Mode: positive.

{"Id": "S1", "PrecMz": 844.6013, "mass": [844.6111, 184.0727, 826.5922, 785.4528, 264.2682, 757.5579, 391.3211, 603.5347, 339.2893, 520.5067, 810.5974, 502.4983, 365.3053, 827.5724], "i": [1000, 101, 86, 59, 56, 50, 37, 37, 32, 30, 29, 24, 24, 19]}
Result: Precursor loses NH3 to 827.5724, H2O to 826.5922. No confident formula. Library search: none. RT 6.0 min.

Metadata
Sample origin: Homo sapiens
Run details: treatment: oleic acid; medium: delipidated serum DMEM; strain: Huh7 Lok cell line; time: 24 h; genotype: empty vector; dose: 200 uM; method: QTOF positive mode; material: cells
Study: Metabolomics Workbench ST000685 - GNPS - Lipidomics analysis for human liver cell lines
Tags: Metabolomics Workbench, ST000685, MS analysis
